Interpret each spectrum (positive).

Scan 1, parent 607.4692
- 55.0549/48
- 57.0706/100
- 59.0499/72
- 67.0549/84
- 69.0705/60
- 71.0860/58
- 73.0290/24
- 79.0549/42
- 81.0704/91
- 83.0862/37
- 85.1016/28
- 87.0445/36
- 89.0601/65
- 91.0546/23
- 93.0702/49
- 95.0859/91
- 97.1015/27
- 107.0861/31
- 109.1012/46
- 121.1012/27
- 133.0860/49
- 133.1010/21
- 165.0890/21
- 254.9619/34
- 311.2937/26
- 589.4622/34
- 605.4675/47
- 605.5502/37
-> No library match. Formula: undetermined. Low-mass fragments fit 133.1010 C10H13+, 133.0860 C6H13O3+, 121.1012 C9H13+, 109.1012 C8H13+, 107.0861 C8H11+, 97.1015 C7H13+, 95.0859 C7H11+, 93.0702 C7H9+, 91.0546 C7H7+, 89.0601 C4H9O2+, 87.0445 C4H7O2+, 85.1016 C6H13+, 83.0862 C6H11+, 81.0704 C6H9+, 79.0549 C6H7+, 73.0290 C3H5O2+, 71.0860 C5H11+, 69.0705 C5H9+, 67.0549 C5H7+, 59.0499 C3H7O+, 57.0706 C4H9+, 55.0549 C4H7+. Retention 3.7 min.

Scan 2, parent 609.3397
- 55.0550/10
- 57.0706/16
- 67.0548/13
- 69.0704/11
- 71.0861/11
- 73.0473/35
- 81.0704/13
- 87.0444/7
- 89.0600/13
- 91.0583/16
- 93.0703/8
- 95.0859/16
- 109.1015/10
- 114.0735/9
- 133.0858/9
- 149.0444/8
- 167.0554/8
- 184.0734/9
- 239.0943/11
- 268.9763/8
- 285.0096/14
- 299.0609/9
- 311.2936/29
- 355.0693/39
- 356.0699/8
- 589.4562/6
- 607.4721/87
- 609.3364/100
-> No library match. Formula: undetermined. Low-mass fragments fit 133.0858 C6H13O3+, 109.1015 C8H13+, 95.0859 C7H11+, 93.0703 C7H9+, 89.0600 C4H9O2+, 87.0444 C4H7O2+, 81.0704 C6H9+, 71.0861 C5H11+, 69.0704 C5H9+, 67.0548 C5H7+, 57.0706 C4H9+. Retention 3.6 min.

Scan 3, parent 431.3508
- 55.0549/14 [C4H7+]
- 57.0706/41 [C4H9+]
- 67.0549/11 [C5H7+]
- 69.0453/57
- 69.0705/18 [C5H9+]
- 71.0861/23 [C5H11+]
- 81.0705/20 [C6H9+]
- 83.0860/14 [C6H11+]
- 85.1017/13 [C6H13+]
- 87.0445/15 [C4H7O2+]
- 89.0601/25
- 93.0702/8 [C7H9+]
- 95.0860/17 [C7H11+]
- 97.1013/10 [C7H13+]
- 109.1015/11 [C8H13+]
- 119.0857/8 [C9H11+]
- 133.0859/13
- 137.0594/13 [C8H9O2+]
- 151.0752/37 [C9H11O2+]
- 165.0547/13 [C9H9O3+]
- 165.0909/24 [C10H13O2+]
- 167.0701/100 [C9H11O3+]
- 189.0910/8 [C12H13O2+]
- 193.0859/11 [C11H13O3+]
- 207.1016/11 [C12H15O3+]
- 311.2933/12
- 415.2537/9
- 431.3505/73 [C28H47O3+ (precursor)]
-> Ion formula probably C28H47O3+. Estimated probability 0.78. Retention 3.7 min.
Ranked candidates for C28H46O3 [M+H]+: CC(=CCC1=C(O)C(C)=C(C)C(=O)C1=O)CCCC(C)CCCC(C)CCCC(C)C 0.09; CC1=C(C)C2=C(CCC(C)(CCCC(C)CCCC(C)CCCC(C)C)O2)C(=O)C1=O 0.07; COC1=C(CC=C(C)CCCC(C)CCCC(C)CCCC(C)C)C(=O)C(C)=CC1=O 0.04; Cc1c(O)cc2c(c1C)OC(C)(CCCC(C)CCCC(C)CCCC(C)C)CC2=O 0.03; none of these 0.77

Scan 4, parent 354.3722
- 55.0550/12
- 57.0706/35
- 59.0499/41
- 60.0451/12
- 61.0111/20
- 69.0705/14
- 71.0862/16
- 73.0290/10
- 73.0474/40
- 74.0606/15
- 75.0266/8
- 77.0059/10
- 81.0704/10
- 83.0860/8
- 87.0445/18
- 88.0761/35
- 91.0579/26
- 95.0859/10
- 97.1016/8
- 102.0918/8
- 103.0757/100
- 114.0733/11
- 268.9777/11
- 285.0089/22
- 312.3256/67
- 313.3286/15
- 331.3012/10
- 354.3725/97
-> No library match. Formula: undetermined. Precursor loses C3H6 to 312.3256. Low-mass fragments fit 103.0757 C5H11O2+, 102.0918 C5H12NO+, 97.1016 C7H13+, 95.0859 C7H11+, 88.0761 C4H10NO+, 87.0445 C4H7O2+, 83.0860 C6H11+, 81.0704 C6H9+, 74.0606 C3H8NO+, 73.0290 C3H5O2+, 71.0862 C5H11+, 69.0705 C5H9+, 59.0499 C3H7O+, 55.0550 C4H7+. Retention 3.7 min.

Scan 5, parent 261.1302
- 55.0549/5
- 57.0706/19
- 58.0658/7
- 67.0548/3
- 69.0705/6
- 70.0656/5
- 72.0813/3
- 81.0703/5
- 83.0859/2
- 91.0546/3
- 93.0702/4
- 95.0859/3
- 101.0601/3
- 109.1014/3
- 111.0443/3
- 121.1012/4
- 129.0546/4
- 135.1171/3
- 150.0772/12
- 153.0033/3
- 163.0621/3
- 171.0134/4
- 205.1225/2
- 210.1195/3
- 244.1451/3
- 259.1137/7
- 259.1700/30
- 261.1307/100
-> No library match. Formula: undetermined. Low-mass fragments fit 135.1171 C10H15+, 121.1012 C9H13+, 109.1014 C8H13+, 95.0859 C7H11+, 93.0702 C7H9+, 91.0546 C7H7+, 83.0859 C6H11+, 81.0703 C6H9+, 69.0705 C5H9+, 67.0548 C5H7+, 58.0658 C3H8N+, 57.0706 C4H9+, 55.0549 C4H7+. Retention 3.6 min.

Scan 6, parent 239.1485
- 55.0550/17 [C4H7+ loss of C6H16O6]
- 57.0706/18 [C4H9+ loss of C6H14O6]
- 59.0499/20 [C3H7O+ loss of C7H16O5]
- 67.0548/12 [C5H7+ loss of C5H16O6]
- 69.0705/31 [C5H9+ loss of C5H14O6]
- 71.0860/6 [C5H11+ loss of C5H12O6]
- 73.0289/9 [C3H5O2+ loss of C7H18O4]
- 73.0654/25 [C4H9O+ loss of C6H14O5]
- 79.0547/8 [C6H7+ loss of C4H16O6]
- 81.0704/20 [C6H9+ loss of C4H14O6]
- 83.0859/15 [C6H11+ loss of C4H12O6]
- 89.0601/100 [C4H9O2+ loss of C6H14O4]
- 93.0702/10 [C7H9+ loss of C3H14O6]
- 95.0859/19 [C7H11+ loss of C3H12O6]
- 97.0652/6 [C6H9O+ loss of C4H14O5]
- 97.1015/9 [C7H13+ loss of C3H10O6]
- 107.0859/7 [C8H11+ loss of C2H12O6]
- 109.1014/11 [C8H13+ loss of C2H10O6]
- 121.1012/8 [C9H13+ loss of CH10O6]
- 126.0660/8
- 133.0859/44 [C6H13O3+ loss of C4H10O3]
- 139.1116/6 [C9H15O+ loss of CH8O5]
- 178.0495/6
- 195.1228/8 [C8H19O5+ loss of C2H4O]
- 207.1589/8
- 210.0753/9
- 214.9878/9
- 239.1473/12 [C10H23O6+ (precursor)]
-> C10H23O6+; most likely C10H22O6 as [M+H]+. No structure assigned. Estimated probability 0.80. Retention 3.6 min.
Ranked candidates for C10H22O6 [M+H]+: pentaethylene glycol, OCCOCCOCCOCCOCCO 0.32; none of these 0.68

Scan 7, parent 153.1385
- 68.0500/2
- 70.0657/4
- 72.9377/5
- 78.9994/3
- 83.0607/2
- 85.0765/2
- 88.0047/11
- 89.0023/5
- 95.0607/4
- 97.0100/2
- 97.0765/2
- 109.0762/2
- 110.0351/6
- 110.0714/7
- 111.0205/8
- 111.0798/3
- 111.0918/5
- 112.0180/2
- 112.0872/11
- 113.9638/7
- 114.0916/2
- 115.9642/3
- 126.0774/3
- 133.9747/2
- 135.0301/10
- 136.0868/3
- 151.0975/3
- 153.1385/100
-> Ion formula C9H17N2+; adduct and structure open. Another ion of the same compound would help confirm this. Retention 3.7 min.

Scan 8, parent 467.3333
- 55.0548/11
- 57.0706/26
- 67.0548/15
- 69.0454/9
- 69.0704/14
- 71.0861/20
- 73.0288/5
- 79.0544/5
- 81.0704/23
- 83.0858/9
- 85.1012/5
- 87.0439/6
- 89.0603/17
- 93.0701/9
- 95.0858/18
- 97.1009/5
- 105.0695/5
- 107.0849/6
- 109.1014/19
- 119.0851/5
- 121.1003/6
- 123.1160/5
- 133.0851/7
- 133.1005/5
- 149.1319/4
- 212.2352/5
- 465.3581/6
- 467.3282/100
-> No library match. Formula: undetermined. Low-mass fragments fit 119.0851 C9H11+, 109.1014 C8H13+, 105.0695 C8H9+, 97.1009 C7H13+, 95.0858 C7H11+, 93.0701 C7H9+, 89.0603 C4H9O2+, 87.0439 C4H7O2+, 85.1012 C6H13+, 83.0858 C6H11+, 81.0704 C6H9+, 79.0544 C6H7+, 73.0288 C3H5O2+, 71.0861 C5H11+, 69.0704 C5H9+, 69.0454 C3H5N2+, 67.0548 C5H7+, 57.0706 C4H9+, 55.0548 C4H7+. Retention 3.7 min.

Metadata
MS platform: Q Exactive
Study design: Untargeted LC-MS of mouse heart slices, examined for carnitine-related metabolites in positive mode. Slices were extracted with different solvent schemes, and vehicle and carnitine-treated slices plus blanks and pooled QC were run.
Run type: blank
Method: C8 column, positive mode, Q Exactive
Dataset: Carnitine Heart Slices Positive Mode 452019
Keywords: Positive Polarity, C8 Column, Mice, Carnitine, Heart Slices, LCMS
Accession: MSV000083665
